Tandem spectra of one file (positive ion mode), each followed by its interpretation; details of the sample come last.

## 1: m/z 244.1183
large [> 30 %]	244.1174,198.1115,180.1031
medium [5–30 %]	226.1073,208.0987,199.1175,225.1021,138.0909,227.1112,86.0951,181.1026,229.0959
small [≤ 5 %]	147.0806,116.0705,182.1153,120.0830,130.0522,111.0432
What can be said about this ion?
Best ion formula, uncertain: C11H18NO5+. This scan alone may not settle the call. It comes off at 2.2 min.

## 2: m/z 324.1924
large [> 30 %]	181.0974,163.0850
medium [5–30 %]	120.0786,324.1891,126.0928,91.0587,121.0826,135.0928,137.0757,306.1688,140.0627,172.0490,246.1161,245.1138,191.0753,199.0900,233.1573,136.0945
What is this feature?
Best ion formula, uncertain: C16H26N3O4+. This scan alone may not settle the call. (p = 0.73). It comes off at 2.3 min.
Peak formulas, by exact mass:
  m/z 181.0974 C9H13N2O2+ loss of C7H13NO2
  m/z 324.1891 precursor

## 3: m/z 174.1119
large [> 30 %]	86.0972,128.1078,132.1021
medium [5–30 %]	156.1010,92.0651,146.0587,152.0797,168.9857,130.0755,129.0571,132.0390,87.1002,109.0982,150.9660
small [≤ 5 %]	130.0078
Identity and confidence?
C8H16NO3+; most likely C8H15NO3 as [M+H]+. No structure assigned. This scan alone may not settle the call. (p = 0.79). It comes off at 2.2 min.
Peak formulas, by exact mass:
  m/z 86.0972 C5H12N+ loss of C3H4O3
  m/z 128.1078 C7H14NO+ loss of CH2O2
  m/z 132.1021 C6H14NO2+ loss of C2H2O
  m/z 156.1010 C8H14NO2+ loss of H2O
Structure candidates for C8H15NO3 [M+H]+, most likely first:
  N-acetyl-l-leucine, CC(=O)NC(CC(C)C)C(=O)O (0.42)
  none of these (0.58)

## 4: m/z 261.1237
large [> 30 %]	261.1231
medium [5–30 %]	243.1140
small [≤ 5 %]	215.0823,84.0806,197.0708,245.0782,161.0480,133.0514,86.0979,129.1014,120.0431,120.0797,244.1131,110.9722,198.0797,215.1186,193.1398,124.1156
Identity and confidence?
C14H17N2O3+; most likely C14H16N2O3 as [M+H]+. No structure assigned. It comes off at 2.3 min.

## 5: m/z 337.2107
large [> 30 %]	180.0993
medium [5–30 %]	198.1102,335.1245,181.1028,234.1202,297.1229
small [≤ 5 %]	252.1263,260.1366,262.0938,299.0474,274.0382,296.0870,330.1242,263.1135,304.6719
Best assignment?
Best ion formula, uncertain: C16H30N2NaO4+. This scan alone may not settle the call. (p = 0.67). It comes off at 2.0 min.
Peak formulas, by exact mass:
  m/z 180.0993 C8H15NNaO2+ loss of C8H15NO2
  m/z 198.1102 C8H17NNaO3+ loss of C8H13NO

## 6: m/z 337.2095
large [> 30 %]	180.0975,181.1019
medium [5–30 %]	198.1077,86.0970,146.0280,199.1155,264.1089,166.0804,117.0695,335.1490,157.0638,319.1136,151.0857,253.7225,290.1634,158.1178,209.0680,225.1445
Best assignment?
Best ion formula, uncertain: C16H30N2NaO4+. This scan alone may not settle the call. Much of the strong signal is not assigned to this ion. It comes off at 2.0 min.

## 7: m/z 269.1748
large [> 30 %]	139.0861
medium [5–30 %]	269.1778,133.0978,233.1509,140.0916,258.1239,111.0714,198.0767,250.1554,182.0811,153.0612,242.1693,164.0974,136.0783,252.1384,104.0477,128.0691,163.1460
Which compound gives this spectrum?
The ion is C15H25O4+. This scan alone may not settle the call. Much of the strong signal is not assigned to this ion. It comes off at 2.3 min.

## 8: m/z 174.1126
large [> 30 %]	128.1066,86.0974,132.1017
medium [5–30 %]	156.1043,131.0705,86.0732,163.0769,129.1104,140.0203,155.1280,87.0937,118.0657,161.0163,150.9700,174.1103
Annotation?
C8H16NO3+; most likely C8H15NO3 as [M+H]+. No structure assigned. Likely class: Carboxylic acids and derivatives. This scan alone may not settle the call. (p = 0.92). It comes off at 2.2 min.
Peak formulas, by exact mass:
  m/z 128.1066 C7H14NO+ loss of CH2O2
  m/z 131.0705 C6H11O3+ loss of C2H5N
  m/z 132.1017 C6H14NO2+ loss of C2H2O
  m/z 174.1103 precursor
Structure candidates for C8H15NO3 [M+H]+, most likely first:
  N-acetyl-l-leucine, CC(=O)NC(CC(C)C)C(=O)O (0.19)
  N-Acetyl-allo-isoleucine, CCC(C)C(NC(C)=O)C(=O)O (0.04)
  none of these (0.77)

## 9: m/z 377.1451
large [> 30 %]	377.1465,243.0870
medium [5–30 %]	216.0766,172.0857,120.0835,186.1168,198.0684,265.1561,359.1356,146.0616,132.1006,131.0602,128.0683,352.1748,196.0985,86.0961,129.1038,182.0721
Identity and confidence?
[M+H]+ of C17H20N4O6; best candidate, uncertain: Riboflavin, Cc1cc2nc3c(=O)[nH]c(=O)nc-3n(CC(O)C(O)C(O)CO)c2cc1C. Likely class: Pteridines and derivatives. (p = 0.56). It comes off at 2.3 min.
Peak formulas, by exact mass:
  m/z 86.0961 C5H12N+
  m/z 131.0602 C8H7N2+
  m/z 196.0985 C13H12N2+•
  m/z 198.0684 C13H10O2+•
  m/z 216.0766 C11H10N3O2+ loss of C6H11NO4
  m/z 359.1356 C17H19N4O5+ loss of H2O
  m/z 377.1465 precursor
Structure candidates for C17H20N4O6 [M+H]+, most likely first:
  Riboflavin, Cc1cc2nc3c(=O)[nH]c(=O)nc-3n(CC(O)C(O)C(O)CO)c2cc1C (0.56)
  Cc1ccc2c(nc3c(=O)[nH]c(=O)nc-3n2CC(O)C(O)C(O)CO)c1C (0.14)
  Cc1ccc2nc3c(=O)[nH]c(=O)nc-3n(CC(O)C(O)C(O)CO)c2c1C (0.03)
  none of these (0.27)

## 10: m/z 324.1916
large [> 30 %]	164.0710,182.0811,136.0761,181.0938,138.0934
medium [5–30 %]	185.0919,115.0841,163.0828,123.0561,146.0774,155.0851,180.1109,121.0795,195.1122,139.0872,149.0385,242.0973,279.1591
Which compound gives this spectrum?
C16H26N3O4+; most likely C16H25N3O4 as [M+H]+. No structure assigned. (p = 0.71). It comes off at 2.2 min.
Peak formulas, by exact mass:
  m/z 123.0561 C6H7N2O+
  m/z 136.0761 C8H10NO+ loss of C8H16N2O3
  m/z 139.0872 C7H11N2O+ loss of C9H15NO3
  m/z 155.0851 C12H11+ loss of C4H15N3O4
  m/z 164.0710 C9H10NO2+ loss of C7H16N2O2
  m/z 182.0811 C9H12NO3+ loss of C7H14N2O
  m/z 185.0919 C8H13N2O3+ loss of C8H13NO
  m/z 195.1122 C10H15N2O2+ loss of C6H11NO2

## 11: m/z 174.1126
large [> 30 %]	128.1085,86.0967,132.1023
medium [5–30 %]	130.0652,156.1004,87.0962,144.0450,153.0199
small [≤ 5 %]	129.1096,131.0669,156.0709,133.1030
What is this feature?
C8H16NO3+; most likely C8H15NO3 as [M+H]+. No structure assigned. Likely class: Carboxylic acids and derivatives. This scan alone may not settle the call. (p = 0.92). It comes off at 2.2 min.
Peak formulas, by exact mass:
  m/z 86.0967 C5H12N+ loss of C3H4O3
  m/z 132.1023 C6H14NO2+ loss of C2H2O
Structure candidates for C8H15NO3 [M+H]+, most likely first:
  N-acetyl-l-leucine, CC(=O)NC(CC(C)C)C(=O)O (0.19)
  N-Acetyl-allo-isoleucine, CCC(C)C(NC(C)=O)C(=O)O (0.04)
  none of these (0.77)

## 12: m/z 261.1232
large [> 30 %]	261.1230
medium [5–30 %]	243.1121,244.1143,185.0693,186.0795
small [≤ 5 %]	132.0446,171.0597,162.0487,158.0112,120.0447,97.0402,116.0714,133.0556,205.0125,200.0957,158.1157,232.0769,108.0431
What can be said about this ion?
C14H17N2O3+; most likely C14H16N2O3 as [M+H]+. No structure assigned. It comes off at 2.0 min.

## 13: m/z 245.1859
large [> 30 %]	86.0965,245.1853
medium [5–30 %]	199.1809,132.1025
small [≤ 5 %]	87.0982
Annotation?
C12H25N2O3+; most likely C12H24N2O3 as [M+H]+. No structure assigned. Likely class: Carboxylic acids and derivatives. This scan alone may not settle the call. (p = 0.90). It comes off at 2.1 min.
Peak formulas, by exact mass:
  m/z 86.0965 C5H12N+ loss of C7H13NO3
  m/z 132.1025 C6H14NO2+ loss of C6H11NO
  m/z 199.1809 C11H23N2O+ loss of CH2O2
  m/z 245.1853 precursor
Structure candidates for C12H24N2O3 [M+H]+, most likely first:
  Leucylleucine, CC(C)CC(N)C(=O)NC(CC(C)C)C(=O)O (0.25)
  H-Leu-Ile-OH, CCC(C)C(NC(=O)C(N)CC(C)C)C(=O)O (0.11)
  Isoleucylisoleucine, CCC(C)C(N)C(=O)NC(C(=O)O)C(C)CC (0.05)
  H-Ile-Leu-OH, CCC(C)C(N)C(=O)NC(CC(C)C)C(=O)O (0.04)
  none of these (0.55)

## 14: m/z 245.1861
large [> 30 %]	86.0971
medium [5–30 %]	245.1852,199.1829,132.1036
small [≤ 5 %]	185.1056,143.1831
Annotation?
C12H25N2O3+; most likely C12H24N2O3 as [M+H]+. No structure assigned. Likely class: Carboxylic acids and derivatives. This scan alone may not settle the call. (p = 0.90). It comes off at 2.1 min.
Peak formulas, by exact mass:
  m/z 86.0971 C5H12N+ loss of C7H13NO3
  m/z 245.1852 precursor
Structure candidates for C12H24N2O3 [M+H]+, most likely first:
  Leucylleucine, CC(C)CC(N)C(=O)NC(CC(C)C)C(=O)O (0.25)
  H-Leu-Ile-OH, CCC(C)C(NC(=O)C(N)CC(C)C)C(=O)O (0.11)
  Isoleucylisoleucine, CCC(C)C(N)C(=O)NC(C(=O)O)C(C)CC (0.05)
  H-Ile-Leu-OH, CCC(C)C(N)C(=O)NC(CC(C)C)C(=O)O (0.04)
  none of these (0.55)

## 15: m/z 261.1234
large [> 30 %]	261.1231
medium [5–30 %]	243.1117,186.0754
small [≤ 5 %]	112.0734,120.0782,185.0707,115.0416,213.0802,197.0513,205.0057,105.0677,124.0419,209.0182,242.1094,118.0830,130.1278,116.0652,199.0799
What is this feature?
C14H17N2O3+; most likely C14H16N2O3 as [M+H]+. No structure assigned. (p = 0.80). It comes off at 1.9 min.
Peak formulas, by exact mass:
  m/z 115.0416 C8H5N+•
  m/z 185.0707 C11H9N2O+ loss of C3H8O2
  m/z 243.1117 C14H15N2O2+ loss of H2O
  m/z 261.1231 precursor

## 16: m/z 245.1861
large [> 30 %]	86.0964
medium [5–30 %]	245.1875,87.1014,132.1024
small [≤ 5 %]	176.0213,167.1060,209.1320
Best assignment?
C12H25N2O3+; most likely C12H24N2O3 as [M+H]+. No structure assigned. Likely class: Carboxylic acids and derivatives. This scan alone may not settle the call. (p = 0.88). It comes off at 2.1 min.
Peak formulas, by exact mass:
  m/z 86.0964 C5H12N+ loss of C7H13NO3
  m/z 132.1024 C6H14NO2+ loss of C6H11NO
  m/z 167.1060 C10H15O2+ loss of C2H10N2O
  m/z 245.1875 precursor
Structure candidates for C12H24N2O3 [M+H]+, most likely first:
  Leucylleucine, CC(C)CC(N)C(=O)NC(CC(C)C)C(=O)O (0.21)
  H-Leu-Ile-OH, CCC(C)C(NC(=O)C(N)CC(C)C)C(=O)O (0.10)
  H-Ile-Leu-OH, CCC(C)C(N)C(=O)NC(CC(C)C)C(=O)O (0.05)
  Isoleucylisoleucine, CCC(C)C(N)C(=O)NC(C(=O)O)C(C)CC (0.04)
  none of these (0.60)

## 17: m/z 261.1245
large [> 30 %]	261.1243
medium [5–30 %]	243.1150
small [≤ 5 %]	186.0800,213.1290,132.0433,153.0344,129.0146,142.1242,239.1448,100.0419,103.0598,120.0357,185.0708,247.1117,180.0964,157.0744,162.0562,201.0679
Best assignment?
Best ion formula, uncertain: C14H17N2O3+. This scan alone may not settle the call. It comes off at 2.0 min.

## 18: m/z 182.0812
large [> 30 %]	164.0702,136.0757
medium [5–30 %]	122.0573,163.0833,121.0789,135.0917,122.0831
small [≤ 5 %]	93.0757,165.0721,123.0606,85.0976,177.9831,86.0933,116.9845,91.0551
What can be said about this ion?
C9H12NO3+; most likely C9H11NO3 as [M+H]+. No structure assigned. This scan alone may not settle the call. (p = 0.74). It comes off at 2.1 min.
Peak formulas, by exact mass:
  m/z 136.0757 C8H10NO+ loss of CH2O2
  m/z 164.0702 C9H10NO2+ loss of H2O

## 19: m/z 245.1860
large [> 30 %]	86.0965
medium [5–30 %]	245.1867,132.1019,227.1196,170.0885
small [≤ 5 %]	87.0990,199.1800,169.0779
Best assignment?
C12H25N2O3+; most likely C12H24N2O3 as [M+H]+. No structure assigned. Likely class: Carboxylic acids and derivatives. This scan alone may not settle the call. (p = 0.90). It comes off at 2.3 min.
Peak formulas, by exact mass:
  m/z 86.0965 C5H12N+ loss of C7H13NO3
  m/z 132.1019 C6H14NO2+ loss of C6H11NO
  m/z 245.1867 precursor
Structure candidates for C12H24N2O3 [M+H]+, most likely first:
  Leucylleucine, CC(C)CC(N)C(=O)NC(CC(C)C)C(=O)O (0.24)
  H-Leu-Ile-OH, CCC(C)C(NC(=O)C(N)CC(C)C)C(=O)O (0.08)
  H-Ile-Leu-OH, CCC(C)C(N)C(=O)NC(CC(C)C)C(=O)O (0.03)
  none of these (0.65)

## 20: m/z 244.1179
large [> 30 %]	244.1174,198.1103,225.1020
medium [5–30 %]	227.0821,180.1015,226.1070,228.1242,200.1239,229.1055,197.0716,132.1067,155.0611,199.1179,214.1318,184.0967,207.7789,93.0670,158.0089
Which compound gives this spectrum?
Best ion formula, uncertain: C11H18NO5+. It comes off at 2.2 min.

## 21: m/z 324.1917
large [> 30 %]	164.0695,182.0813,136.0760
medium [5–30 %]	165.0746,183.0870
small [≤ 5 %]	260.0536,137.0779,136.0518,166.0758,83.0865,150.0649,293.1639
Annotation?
Best ion formula, uncertain: C16H26N3O4+. This scan alone may not settle the call. (p = 0.70). It comes off at 2.1 min.
Peak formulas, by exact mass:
  m/z 136.0760 C8H10NO+ loss of C8H16N2O3
  m/z 164.0695 C9H10NO2+ loss of C7H16N2O2
  m/z 182.0813 C9H12NO3+ loss of C7H14N2O

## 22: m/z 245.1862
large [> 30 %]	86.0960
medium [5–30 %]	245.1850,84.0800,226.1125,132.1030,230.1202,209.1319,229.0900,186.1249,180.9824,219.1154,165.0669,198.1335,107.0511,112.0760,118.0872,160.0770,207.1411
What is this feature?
Best ion formula, uncertain: C12H25N2O3+. Likely class: Carboxylic acids and derivatives. (p = 0.89). It comes off at 2.2 min.
Peak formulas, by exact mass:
  m/z 84.0800 C5H10N+ loss of C7H15NO3
  m/z 86.0960 C5H12N+ loss of C7H13NO3
  m/z 112.0760 C6H10NO+ loss of C6H15NO2
  m/z 245.1850 precursor

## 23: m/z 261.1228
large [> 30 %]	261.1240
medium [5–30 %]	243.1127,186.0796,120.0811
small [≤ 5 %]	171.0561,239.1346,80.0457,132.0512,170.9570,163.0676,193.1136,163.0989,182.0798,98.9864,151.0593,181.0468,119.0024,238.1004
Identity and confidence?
Best ion formula, uncertain: C14H17N2O3+. (p = 0.65). It comes off at 2.0 min.
Peak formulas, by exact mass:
  m/z 120.0811 C8H10N+ loss of C6H7NO3
  m/z 163.0989 C10H13NO+•
  m/z 171.0561 C10H7N2O+ loss of C4H10O2
  m/z 186.0796 C11H10N2O+•
  m/z 243.1127 C14H15N2O2+ loss of H2O
  m/z 261.1240 precursor

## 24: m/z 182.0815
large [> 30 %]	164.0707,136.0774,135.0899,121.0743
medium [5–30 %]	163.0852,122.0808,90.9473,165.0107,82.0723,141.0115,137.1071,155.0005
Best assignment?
C9H12NO3+; most likely C9H11NO3 as [M+H]+. No structure assigned. It comes off at 2.2 min.

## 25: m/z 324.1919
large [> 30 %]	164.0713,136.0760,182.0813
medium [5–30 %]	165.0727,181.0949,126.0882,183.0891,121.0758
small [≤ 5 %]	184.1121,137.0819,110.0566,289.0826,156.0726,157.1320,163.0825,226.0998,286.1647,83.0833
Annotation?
Best ion formula, uncertain: C16H26N3O4+. (p = 0.76). It comes off at 2.1 min.
Peak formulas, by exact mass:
  m/z 121.0758 C7H9N2+
  m/z 136.0760 C8H10NO+ loss of C8H16N2O3
  m/z 164.0713 C9H10NO2+ loss of C7H16N2O2
  m/z 182.0813 C9H12NO3+ loss of C7H14N2O
  m/z 184.1121 C13H14N+ loss of C3H12N2O4

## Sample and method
Source: Homo sapiens
Instrument: maXis
Material: feces
Extract: methanol-water (1:1)
Clinical group: healthy
Method: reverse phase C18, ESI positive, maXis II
Project: twin study
